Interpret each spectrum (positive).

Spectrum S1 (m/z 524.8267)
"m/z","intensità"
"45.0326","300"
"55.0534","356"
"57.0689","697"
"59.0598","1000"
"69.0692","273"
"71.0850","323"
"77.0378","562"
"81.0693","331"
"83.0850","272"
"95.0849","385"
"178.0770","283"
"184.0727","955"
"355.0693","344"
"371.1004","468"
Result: Not annotated. RT = 1120 s

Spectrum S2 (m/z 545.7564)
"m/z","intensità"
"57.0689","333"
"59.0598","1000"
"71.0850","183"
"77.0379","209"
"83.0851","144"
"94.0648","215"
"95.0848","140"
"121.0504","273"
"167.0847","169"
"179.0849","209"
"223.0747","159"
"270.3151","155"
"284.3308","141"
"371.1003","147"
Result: By mass alone: 94.0648 C6H8N+. RT = 1124 s

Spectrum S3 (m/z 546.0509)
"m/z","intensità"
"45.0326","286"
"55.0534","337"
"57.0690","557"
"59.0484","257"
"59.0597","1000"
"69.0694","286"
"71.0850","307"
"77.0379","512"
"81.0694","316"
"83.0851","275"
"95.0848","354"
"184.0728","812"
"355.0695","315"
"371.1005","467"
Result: By mass alone: 83.0851 C6H11+. RT = 1125 s

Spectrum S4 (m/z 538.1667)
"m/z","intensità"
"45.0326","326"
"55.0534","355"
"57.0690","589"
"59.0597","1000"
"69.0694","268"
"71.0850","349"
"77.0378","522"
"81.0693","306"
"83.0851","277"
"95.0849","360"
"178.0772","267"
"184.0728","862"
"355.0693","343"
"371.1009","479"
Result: Unassigned. RT = 1122 s

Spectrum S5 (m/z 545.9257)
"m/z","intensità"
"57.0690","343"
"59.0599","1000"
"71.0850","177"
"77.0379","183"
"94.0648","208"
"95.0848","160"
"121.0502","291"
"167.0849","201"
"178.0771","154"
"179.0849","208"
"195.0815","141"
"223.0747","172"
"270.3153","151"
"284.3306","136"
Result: By mass alone: 94.0648 C6H8N+. RT = 1124 s

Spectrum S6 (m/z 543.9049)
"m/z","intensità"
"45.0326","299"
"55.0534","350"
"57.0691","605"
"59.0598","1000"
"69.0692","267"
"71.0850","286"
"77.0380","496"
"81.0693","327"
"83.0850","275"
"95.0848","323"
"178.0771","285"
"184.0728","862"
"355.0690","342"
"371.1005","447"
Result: Not annotated. RT = 1125 s

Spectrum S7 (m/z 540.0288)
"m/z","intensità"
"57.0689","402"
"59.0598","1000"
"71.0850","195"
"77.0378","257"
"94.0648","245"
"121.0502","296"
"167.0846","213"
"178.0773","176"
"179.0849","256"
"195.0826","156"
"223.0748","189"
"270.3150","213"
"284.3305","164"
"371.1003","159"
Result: By mass alone: 94.0648 C6H8N+. RT = 1120 s

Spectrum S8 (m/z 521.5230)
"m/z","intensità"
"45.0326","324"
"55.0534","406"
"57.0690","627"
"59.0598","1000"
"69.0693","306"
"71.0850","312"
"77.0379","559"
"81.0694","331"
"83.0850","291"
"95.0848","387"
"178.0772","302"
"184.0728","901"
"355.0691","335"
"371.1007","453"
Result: Unassigned. RT = 1121 s

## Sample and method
Species named by the depositors: Water
Run details: method: pre-defined method, reversed-phase LC-HRMS; material: river water passive sampler extract
